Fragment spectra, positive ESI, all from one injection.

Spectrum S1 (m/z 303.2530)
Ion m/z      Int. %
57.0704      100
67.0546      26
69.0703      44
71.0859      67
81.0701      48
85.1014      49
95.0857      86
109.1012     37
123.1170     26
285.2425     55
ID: Ion C17H35O4+, likely [M+H]+ of C17H34O4; structure open. Likely class: Glycerolipids. Confidence 0.98. Retention 5.5 min.
Fragment ions: 57.0704 C4H9+; 67.0546 C5H7+; 69.0703 C5H9+; 71.0859 C5H11+; 81.0701 C6H9+; 85.1014 C6H13+; 95.0857 C7H11+; 109.1012 C8H13+; 123.1170 C9H15+; 285.2425 C17H33O3+ (loss of H2O)

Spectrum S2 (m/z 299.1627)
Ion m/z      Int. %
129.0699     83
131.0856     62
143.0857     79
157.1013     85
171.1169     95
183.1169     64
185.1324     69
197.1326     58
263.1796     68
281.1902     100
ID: Best ion formula, uncertain: C17H24NaO3+. Another ion of the same compound would help confirm this. Confidence 0.86. Retention 5.6 min.
Fragment ions: 129.0699 C10H9+; 131.0856 C10H11+; 143.0857 C11H11+; 157.1013 C12H13+; 171.1169 C13H15+; 183.1169 C14H15+; 185.1324 C14H17+; 197.1326 C15H17+

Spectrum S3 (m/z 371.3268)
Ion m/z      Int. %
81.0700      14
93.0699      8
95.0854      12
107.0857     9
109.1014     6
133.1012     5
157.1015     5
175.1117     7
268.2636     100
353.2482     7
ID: Best ion formula, uncertain: C21H43N2O3+. This scan alone may not settle the call. Confidence 0.63. Retention 5.6 min.
Fragment ions: 81.0700 C6H9+; 93.0699 C7H9+; 95.0854 C7H11+; 107.0857 C8H11+; 109.1014 C8H13+; 133.1012 C10H13+; 157.1015 C12H13+; 175.1117 C12H15O+; 268.2636 C17H34NO+

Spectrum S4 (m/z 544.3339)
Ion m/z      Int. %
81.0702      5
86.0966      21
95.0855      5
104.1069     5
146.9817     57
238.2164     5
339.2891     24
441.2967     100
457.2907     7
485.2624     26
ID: By mass alone: 104.1069 C5H14NO+, 95.0855 C7H11+, 86.0966 C5H12N+, 81.0702 C6H9+. Retention 6.4 min.

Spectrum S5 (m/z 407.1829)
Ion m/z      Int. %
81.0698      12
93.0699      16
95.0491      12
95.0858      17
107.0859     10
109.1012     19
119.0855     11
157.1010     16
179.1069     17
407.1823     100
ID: Best ion formula, uncertain: C23H28NaO5+. Another ion of the same compound would help confirm this. Confidence 0.73. Retention 6.4 min.
Fragment ions: 81.0698 C6H9+; 93.0699 C7H9+; 95.0491 C6H7O+; 95.0858 C7H11+; 107.0859 C8H11+; 109.1012 C8H13+; 119.0855 C9H11+; 157.1010 C12H13+; 179.1069 C11H15O2+; 407.1823 C23H28NaO5+ (precursor)

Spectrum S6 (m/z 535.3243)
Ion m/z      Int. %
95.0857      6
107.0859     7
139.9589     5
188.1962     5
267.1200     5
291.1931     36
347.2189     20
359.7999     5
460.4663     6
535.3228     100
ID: Best ion formula, uncertain: C28H48NaO8+. Confidence 0.72. Retention 6.7 min.
Fragment ions: 95.0857 C7H11+; 107.0859 C8H11+; 267.1200 C12H20NaO5+; 291.1931 C16H28NaO3+; 347.2189 C19H32NaO4+; 535.3228 C28H48NaO8+ (precursor)

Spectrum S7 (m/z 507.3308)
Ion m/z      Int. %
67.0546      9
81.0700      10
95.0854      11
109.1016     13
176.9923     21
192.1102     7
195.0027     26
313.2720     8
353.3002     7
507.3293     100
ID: By mass alone: 109.1016 C8H13+, 95.0854 C7H11+, 81.0700 C6H9+, 67.0546 C5H7+. Retention 6.7 min.

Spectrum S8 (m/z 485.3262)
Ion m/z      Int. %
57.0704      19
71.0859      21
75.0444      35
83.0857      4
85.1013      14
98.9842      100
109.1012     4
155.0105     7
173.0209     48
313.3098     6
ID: Tentatively the lipid LPG O-17:0 (C23H49O8P, [M+H]+). Confidence 0.62. Retention 6.7 min.
Fragment ions: 57.0704 C4H9+; 71.0859 C5H11+; 75.0444 C3H7O2+; 83.0857 C6H11+; 85.1013 C6H13+; 98.9842 H4O4P+; 109.1012 C8H13+; 155.0105 C3H8O5P+; 173.0209 C3H10O6P+; 313.3098 C20H41O2+

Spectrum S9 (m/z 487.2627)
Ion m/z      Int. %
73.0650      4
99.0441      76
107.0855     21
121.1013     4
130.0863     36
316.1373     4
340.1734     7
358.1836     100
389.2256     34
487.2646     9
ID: Best ion formula, uncertain: C27H39N2O4S+. Confidence 0.76. Retention 6.7 min.
Fragment ions: 99.0441 C5H7O2+; 107.0855 C8H11+; 130.0863 C6H12NO2+; 316.1373 C18H22NO2S+; 340.1734 C21H26NOS+; 358.1836 C21H28NO2S+; 389.2256 C22H33N2O2S+ (loss of C5H6O2); 487.2646 C27H39N2O4S+ (precursor)

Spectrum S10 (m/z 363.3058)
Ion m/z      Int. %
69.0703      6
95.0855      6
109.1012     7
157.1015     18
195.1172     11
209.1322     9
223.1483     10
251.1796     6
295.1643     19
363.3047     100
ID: Ion formula C27H39+; adduct and structure open. Confidence 0.91. Retention 6.9 min.
Fragment ions: 69.0703 C5H9+; 95.0855 C7H11+; 109.1012 C8H13+; 157.1015 C12H13+; 195.1172 C15H15+; 209.1322 C16H17+; 223.1483 C17H19+; 251.1796 C19H23+; 363.3047 C27H39+ (precursor)

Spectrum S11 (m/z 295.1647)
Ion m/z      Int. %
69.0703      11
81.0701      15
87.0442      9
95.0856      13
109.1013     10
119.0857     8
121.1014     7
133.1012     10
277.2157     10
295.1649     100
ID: Best ion formula, uncertain: C15H23N2O4+. Another ion of the same compound would help confirm this. Confidence 0.67. Retention 6.9 min.
Fragment ions: 69.0703 C5H9+; 81.0701 C6H9+; 87.0442 C4H7O2+; 95.0856 C7H11+; 109.1013 C8H13+; 119.0857 C9H11+; 133.1012 C10H13+; 295.1649 C15H23N2O4+ (precursor)

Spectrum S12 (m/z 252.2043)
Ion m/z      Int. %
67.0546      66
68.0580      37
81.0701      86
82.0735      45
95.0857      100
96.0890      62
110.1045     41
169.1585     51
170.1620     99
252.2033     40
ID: Best ion formula, uncertain: C16H27O2+. What was isolated is the M+1 isotope of that ion. Confidence 0.67. Retention 6.9 min.

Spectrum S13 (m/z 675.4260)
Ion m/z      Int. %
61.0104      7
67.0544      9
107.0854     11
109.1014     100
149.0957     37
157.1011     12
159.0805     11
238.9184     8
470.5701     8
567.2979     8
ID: Tentatively CC(=O)OC1CC(C)(C)C(=C=CC(=CC=CC(C)=CC=CC=C(C)C=CC=C(C)C(=O)CC23OC2(C)CC(O)CC3(C)C)CO)C(C)(O)C1 or a related isomer (C42H58O7, [M+H]+). Likely class: Prenol lipids. Confidence 0.51. Retention 7.0 min.
Structure candidates for C42H58O7 [M+H]+, most likely first: CC(=O)OC1CC(C)(C)C(=C=CC(=CC=CC(C)=CC=CC=C(C)C=CC=C(C)C(=O)CC23OC2(C)CC(O)CC3(C)C)CO)C(C)(O)C1: 0.17; CC(=O)OC1CC(C)(C)C(=C=CC(C)=CC=CC(C)=CC2OC2C=C(C)C=CC=C(C)C(=O)CC23OC2(C)CC(O)CC3(C)C)C(C)(O)C1 (in silico): 0.11; something else: 0.72
Fragment ions: 67.0544 C5H7+; 107.0854 C8H11+; 109.1014 C8H13+; 149.0957 C10H13O+; 157.1011 C12H13+; 159.0805 C11H11O+

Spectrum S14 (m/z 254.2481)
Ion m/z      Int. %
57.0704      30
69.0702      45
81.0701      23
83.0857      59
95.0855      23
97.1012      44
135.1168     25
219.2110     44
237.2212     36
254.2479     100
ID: Ion C16H32NO+, likely [M+H]+ of C16H31NO; structure open. Likely class: Fatty Acyls. Confidence 0.75. Retention 7.1 min.
Fragment ions: 57.0704 C4H9+; 69.0702 C5H9+; 81.0701 C6H9+; 83.0857 C6H11+; 95.0855 C7H11+; 97.1012 C7H13+; 135.1168 C10H15+; 219.2110 C16H27+ (loss of H2O + NH3); 237.2212 C16H29O+ (loss of NH3); 254.2479 C16H32NO+ (precursor)

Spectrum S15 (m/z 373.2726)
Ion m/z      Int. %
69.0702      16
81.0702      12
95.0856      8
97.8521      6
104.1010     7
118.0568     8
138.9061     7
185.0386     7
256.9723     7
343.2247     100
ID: Best ion formula, uncertain: C24H37O3+. This scan alone may not settle the call. Retention 7.4 min.

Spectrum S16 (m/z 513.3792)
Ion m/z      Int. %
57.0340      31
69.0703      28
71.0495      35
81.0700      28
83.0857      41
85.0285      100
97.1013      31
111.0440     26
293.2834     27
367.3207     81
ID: Ranked ion formulas (unconfirmed): C29H53O7+ 0.68. Top candidate: [M+H]+ of C29H52O7. Under C29H53O7+: assigned ions: 367.3207 C23H43O3+, 293.2834 C20H37O+, 111.0440 C6H7O2+, 97.1013 C7H13+, 85.0285 C4H5O2+, 83.0857 C6H11+, 81.0700 C6H9+, 71.0495 C4H7O+, 69.0703 C5H9+, 57.0340 C3H5O+. Neutral losses: C6H10O4 to 367.3207. Retention 7.5 min.

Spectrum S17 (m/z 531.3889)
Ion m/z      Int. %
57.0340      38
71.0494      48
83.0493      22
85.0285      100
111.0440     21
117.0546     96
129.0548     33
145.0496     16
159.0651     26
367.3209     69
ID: Ranked ion formulas (unconfirmed): C29H55O8+ 0.84. Top candidate: [M+H]+ of C29H54O8. Under C29H55O8+: fragments: 367.3209 C23H43O3+, 159.0651 C7H11O4+, 145.0496 C6H9O4+, 129.0548 C6H9O3+, 117.0546 C5H9O3+, 111.0440 C6H7O2+, 85.0285 C4H5O2+, 83.0493 C5H7O+, 71.0494 C4H7O+, 57.0340 C3H5O+. Retention 7.6 min.

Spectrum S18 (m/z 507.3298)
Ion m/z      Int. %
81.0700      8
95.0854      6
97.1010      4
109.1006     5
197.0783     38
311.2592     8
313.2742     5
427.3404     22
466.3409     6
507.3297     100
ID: Ion C27H48NaO7+, likely [M+Na]+ of C27H48O7; structure open. This scan alone may not settle the call. Confidence 0.79. Retention 7.8 min.
Fragment ions: 81.0700 C6H9+; 95.0854 C7H11+; 97.1010 C7H13+; 109.1006 C8H13+; 197.0783 C8H14NaO4+; 311.2592 C19H35O3+; 313.2742 C19H37O3+; 507.3297 C27H48NaO7+ (precursor)

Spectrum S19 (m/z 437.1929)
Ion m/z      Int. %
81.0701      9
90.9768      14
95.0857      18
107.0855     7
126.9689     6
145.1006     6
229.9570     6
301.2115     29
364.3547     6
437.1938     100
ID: By mass alone: 107.0855 C8H11+, 95.0857 C7H11+, 81.0701 C6H9+. Retention 8.3 min.

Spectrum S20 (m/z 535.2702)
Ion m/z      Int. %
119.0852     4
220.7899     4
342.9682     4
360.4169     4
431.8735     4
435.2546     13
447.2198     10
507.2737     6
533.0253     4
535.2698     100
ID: Ranked ion formulas (unconfirmed): C27H44NaO7S+ 0.21. By mass alone: 119.0852 C9H11+. Retention 8.4 min.

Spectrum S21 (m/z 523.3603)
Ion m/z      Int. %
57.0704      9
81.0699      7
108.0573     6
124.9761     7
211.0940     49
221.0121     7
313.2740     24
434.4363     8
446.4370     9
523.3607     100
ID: Best ion formula, uncertain: C28H52NaO7+. Retention 8.4 min.
Fragment ions: 57.0704 C4H9+; 81.0699 C6H9+; 108.0573 C7H8O+•; 211.0940 C9H16NaO4+; 313.2740 C19H37O3+; 523.3607 C28H52NaO7+ (precursor)

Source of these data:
Source given for the study: environmental samples
Instrument: Q Exactive
Method: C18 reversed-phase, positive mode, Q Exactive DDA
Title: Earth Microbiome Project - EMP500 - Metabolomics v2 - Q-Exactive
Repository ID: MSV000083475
